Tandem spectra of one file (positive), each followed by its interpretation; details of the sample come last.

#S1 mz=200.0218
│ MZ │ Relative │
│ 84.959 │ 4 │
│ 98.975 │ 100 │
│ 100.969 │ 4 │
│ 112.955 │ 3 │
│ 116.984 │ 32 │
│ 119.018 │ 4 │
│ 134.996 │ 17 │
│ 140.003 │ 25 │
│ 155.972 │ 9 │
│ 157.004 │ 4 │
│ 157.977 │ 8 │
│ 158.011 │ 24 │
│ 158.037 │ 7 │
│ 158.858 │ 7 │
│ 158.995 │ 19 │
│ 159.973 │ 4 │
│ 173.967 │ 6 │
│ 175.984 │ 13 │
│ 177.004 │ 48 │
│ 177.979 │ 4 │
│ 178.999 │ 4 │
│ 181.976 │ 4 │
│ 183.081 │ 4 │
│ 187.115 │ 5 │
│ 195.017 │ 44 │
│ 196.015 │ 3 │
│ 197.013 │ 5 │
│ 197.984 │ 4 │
Likely calcium adduct ion: CaC6H10NO4+. Observed at 81 s.

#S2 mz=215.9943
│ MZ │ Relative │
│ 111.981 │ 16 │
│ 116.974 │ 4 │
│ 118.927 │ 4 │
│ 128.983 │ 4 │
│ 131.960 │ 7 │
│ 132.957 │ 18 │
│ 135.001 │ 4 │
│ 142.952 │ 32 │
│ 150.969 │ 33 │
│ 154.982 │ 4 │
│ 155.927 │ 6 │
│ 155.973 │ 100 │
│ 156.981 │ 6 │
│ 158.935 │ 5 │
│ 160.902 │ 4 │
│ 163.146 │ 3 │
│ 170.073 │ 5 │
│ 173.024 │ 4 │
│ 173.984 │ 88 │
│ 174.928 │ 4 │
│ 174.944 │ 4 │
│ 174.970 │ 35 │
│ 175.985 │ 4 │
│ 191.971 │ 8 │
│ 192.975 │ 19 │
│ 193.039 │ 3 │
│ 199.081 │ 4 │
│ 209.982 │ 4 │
Likely inorganic or metal-containing ion. Observed at 92 s.

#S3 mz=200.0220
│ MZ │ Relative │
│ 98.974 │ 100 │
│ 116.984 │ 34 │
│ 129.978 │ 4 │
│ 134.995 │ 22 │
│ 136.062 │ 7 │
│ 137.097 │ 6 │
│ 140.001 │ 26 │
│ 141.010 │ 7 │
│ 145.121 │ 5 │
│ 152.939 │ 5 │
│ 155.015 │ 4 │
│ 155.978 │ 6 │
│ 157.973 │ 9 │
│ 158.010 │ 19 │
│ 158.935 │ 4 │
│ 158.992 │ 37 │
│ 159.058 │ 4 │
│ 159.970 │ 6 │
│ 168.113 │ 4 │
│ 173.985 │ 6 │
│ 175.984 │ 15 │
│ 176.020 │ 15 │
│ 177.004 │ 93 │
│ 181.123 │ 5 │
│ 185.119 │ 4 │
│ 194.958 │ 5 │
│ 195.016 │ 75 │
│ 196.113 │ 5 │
Likely calcium adduct ion: CaC6H10NO4+. Observed at 82 s.

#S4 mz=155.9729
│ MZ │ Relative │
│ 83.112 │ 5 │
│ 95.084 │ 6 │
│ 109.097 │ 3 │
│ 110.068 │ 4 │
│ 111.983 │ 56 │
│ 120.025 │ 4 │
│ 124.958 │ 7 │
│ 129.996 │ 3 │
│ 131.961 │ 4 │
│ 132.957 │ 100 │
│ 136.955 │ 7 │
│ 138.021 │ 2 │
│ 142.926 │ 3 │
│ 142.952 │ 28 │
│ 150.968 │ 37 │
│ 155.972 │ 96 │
Likely inorganic or metal-containing ion. Observed at 92 s.

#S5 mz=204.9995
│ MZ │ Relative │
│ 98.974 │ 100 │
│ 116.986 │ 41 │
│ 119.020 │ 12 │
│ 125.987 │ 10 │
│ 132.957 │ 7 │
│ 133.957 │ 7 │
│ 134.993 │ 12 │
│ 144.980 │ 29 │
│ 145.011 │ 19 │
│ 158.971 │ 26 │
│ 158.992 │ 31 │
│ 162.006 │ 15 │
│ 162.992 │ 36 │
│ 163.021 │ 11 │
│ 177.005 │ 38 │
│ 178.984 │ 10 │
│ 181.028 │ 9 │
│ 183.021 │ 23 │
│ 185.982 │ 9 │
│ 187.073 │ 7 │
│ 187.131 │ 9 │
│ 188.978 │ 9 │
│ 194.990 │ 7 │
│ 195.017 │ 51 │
Best ion formula, uncertain: C6H6ClN2O4+. This scan alone may not settle the call. Observed at 67 s.

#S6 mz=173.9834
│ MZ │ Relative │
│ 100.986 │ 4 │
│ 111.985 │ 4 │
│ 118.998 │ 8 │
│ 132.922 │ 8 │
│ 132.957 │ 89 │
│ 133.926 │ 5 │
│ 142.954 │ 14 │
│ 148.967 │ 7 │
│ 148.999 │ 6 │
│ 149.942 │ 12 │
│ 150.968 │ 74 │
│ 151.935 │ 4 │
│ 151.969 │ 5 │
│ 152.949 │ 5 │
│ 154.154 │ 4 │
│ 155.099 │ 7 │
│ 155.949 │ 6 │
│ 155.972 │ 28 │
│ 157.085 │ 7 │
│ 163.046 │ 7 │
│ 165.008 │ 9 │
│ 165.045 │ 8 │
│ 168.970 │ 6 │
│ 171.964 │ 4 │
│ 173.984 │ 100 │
Likely inorganic or metal-containing ion. Observed at 69 s.

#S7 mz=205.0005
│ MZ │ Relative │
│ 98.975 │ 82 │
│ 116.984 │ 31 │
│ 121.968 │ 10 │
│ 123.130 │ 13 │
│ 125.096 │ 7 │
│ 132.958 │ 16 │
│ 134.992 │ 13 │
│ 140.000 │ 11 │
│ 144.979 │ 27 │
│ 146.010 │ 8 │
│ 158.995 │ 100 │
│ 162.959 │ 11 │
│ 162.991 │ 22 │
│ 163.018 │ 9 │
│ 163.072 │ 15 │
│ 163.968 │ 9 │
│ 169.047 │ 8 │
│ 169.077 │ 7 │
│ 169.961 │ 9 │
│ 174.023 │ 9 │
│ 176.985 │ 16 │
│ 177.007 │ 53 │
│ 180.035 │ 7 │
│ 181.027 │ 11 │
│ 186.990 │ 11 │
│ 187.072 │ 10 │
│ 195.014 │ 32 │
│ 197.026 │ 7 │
C6H6ClN2O4+; most likely C6H5ClN2O4 as [M+H]+. No structure assigned. Observed at 75 s.
Peak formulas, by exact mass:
186.990 C6H4ClN2O3+
158.995 C5H4ClN2O2+
144.979 C4H2ClN2O2+
116.984 C3H2ClN2O+
98.975 C3ClN2+

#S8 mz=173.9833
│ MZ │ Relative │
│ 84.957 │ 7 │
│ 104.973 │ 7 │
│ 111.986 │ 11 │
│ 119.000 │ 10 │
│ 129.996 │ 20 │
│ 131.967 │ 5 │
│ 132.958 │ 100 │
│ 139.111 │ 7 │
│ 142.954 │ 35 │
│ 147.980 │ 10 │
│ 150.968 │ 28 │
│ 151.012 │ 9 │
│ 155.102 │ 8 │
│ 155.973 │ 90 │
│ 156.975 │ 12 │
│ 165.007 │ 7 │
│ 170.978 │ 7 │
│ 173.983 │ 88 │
Likely inorganic or metal-containing ion. Observed at 70 s.

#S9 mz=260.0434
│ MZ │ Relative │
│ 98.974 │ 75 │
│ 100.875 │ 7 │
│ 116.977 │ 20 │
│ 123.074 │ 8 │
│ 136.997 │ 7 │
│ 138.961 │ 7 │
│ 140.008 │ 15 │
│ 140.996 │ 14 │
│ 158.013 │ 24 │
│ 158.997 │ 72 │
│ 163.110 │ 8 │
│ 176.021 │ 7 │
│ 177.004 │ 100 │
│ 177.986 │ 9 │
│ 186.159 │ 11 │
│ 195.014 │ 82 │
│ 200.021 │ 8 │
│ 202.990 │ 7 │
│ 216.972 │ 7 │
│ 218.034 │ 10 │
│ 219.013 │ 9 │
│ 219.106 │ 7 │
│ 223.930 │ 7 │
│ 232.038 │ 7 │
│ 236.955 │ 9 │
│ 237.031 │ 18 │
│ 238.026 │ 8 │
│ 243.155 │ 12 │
Likely calcium adduct ion: CaC8H14NO6+. Observed at 84 s.

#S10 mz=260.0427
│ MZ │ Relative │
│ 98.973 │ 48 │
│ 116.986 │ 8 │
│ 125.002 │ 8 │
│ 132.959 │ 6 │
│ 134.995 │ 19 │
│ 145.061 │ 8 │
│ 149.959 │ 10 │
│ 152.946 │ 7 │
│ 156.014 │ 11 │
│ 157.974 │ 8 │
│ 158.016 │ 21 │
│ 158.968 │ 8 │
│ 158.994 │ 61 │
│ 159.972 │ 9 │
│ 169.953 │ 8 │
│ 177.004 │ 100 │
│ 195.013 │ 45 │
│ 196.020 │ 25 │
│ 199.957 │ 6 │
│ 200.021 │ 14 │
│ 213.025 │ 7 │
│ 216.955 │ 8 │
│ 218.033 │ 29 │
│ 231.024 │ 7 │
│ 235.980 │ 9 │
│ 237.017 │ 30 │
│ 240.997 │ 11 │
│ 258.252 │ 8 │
Likely calcium adduct ion: CaC8H14NO6+. Observed at 85 s.

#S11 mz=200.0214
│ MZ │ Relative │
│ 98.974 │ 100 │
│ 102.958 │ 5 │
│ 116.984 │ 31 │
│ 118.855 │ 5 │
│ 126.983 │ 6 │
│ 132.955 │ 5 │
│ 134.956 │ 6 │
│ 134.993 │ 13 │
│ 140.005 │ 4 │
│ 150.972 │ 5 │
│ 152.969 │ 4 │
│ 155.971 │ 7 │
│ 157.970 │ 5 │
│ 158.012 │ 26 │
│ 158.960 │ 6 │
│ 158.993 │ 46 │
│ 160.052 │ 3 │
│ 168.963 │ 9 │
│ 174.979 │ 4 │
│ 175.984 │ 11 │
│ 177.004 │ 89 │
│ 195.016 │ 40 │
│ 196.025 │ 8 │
Likely calcium adduct ion: CaC6H10NO4+. Observed at 92 s.

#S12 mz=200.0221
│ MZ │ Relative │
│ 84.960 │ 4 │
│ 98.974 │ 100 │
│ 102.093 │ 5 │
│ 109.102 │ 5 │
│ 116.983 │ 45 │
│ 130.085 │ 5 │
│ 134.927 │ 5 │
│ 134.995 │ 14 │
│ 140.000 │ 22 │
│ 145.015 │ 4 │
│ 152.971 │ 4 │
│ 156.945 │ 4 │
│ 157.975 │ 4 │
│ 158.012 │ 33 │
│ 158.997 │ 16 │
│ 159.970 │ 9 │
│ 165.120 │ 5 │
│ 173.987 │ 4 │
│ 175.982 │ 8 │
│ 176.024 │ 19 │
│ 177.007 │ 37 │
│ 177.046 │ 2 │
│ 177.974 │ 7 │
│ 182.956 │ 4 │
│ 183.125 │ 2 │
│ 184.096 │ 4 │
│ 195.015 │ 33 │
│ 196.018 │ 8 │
Likely calcium adduct ion: CaC6H10NO4+. Observed at 90 s.

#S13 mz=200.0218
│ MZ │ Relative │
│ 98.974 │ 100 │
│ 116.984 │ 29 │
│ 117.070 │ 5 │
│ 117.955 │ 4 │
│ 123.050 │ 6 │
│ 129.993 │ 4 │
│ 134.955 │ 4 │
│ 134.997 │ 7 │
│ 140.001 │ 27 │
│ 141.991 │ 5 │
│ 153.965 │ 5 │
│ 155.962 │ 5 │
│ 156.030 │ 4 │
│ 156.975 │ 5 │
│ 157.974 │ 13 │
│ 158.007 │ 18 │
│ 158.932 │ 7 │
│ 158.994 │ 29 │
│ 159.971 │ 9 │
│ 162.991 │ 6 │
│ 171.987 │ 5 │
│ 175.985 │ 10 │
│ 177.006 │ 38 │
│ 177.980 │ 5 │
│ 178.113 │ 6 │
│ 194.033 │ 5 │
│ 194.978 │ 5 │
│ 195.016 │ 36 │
Likely calcium adduct ion: CaC6H10NO4+. Observed at 71 s.

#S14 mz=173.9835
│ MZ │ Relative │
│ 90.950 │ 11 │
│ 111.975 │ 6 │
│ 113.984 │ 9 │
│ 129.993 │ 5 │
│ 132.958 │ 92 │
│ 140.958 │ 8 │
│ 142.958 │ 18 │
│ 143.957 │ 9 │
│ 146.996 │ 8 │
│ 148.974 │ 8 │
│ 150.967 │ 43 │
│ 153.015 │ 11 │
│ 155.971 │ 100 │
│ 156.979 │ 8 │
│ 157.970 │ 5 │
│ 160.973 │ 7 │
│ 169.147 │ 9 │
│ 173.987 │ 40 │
Likely inorganic or metal-containing ion. Observed at 73 s.

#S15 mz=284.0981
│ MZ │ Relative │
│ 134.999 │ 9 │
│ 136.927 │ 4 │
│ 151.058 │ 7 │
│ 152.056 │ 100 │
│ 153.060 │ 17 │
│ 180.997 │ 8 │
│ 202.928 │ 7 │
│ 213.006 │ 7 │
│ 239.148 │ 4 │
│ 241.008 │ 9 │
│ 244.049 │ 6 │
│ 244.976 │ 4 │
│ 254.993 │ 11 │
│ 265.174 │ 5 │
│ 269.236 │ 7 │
C10H14N5O5+; most likely C10H13N5O5 as [M+H]+. No structure assigned. Observed at 67 s.
Peak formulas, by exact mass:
152.056 C5H6N5O+
Candidates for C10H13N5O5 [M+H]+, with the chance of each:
Guanosine, Nc1nc2c(ncn2C2OC(CO)C(O)C2O)c(=O)[nH]1 (11%)
Crotonoside, Nc1nc(O)nc2c1ncn2C1OC(CO)C(O)C1O (4%)
other (85%)

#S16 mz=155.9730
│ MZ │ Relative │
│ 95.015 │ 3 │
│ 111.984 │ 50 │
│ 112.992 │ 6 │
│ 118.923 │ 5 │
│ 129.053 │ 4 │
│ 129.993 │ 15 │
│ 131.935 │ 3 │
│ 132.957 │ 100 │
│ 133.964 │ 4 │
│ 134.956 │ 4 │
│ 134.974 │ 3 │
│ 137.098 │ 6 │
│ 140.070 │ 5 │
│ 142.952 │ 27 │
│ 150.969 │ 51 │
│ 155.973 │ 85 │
Likely inorganic or metal-containing ion. Observed at 92 s.

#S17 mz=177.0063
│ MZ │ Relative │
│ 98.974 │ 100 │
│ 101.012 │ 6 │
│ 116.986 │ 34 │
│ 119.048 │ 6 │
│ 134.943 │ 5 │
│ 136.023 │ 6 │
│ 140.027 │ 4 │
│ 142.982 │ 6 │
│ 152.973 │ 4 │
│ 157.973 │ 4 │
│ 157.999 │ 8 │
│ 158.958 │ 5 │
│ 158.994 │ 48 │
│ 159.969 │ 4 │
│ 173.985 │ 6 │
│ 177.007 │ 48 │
Likely inorganic or metal-containing ion. Observed at 94 s.

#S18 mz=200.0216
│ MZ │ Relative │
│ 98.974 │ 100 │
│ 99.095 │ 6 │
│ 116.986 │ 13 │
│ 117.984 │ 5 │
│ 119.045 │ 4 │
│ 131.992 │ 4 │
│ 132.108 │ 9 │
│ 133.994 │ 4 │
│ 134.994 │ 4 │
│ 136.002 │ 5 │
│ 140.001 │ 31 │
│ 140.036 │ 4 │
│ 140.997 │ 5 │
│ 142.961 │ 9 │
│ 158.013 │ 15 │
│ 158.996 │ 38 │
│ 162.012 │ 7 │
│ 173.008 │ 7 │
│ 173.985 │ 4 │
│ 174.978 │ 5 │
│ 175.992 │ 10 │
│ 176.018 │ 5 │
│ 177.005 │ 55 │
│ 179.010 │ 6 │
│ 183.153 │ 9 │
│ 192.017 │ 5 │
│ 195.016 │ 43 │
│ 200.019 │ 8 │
Likely calcium adduct ion: CaC6H10NO4+. Observed at 91 s.

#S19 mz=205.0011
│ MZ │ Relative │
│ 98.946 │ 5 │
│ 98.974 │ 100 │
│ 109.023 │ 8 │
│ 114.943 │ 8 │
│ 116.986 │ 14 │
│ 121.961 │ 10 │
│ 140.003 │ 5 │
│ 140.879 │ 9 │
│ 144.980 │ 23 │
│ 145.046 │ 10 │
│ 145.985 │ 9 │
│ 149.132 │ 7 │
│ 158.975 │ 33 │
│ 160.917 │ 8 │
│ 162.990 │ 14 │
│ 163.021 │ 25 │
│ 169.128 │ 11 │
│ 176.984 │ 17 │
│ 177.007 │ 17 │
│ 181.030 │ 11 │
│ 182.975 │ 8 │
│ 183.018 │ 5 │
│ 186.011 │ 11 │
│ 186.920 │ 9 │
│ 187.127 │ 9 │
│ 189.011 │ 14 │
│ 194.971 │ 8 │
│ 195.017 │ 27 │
Best ion formula, uncertain: C6H6ClN2O4+. This scan alone may not settle the call. Observed at 73 s.

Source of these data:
Source: Mus musculus
Acquired on: Bruker impact HD (Q-TOF)
Study design: Untargeted metabolomics of maternal and fetal samples from mice at embryonic day 15.5 in a maternal immune stimulation (MIA) pregnancy model.
This injection: time: embryonic day 15.5
Title: Maternal and fetal metabolites during MIA (mosue) E15.5
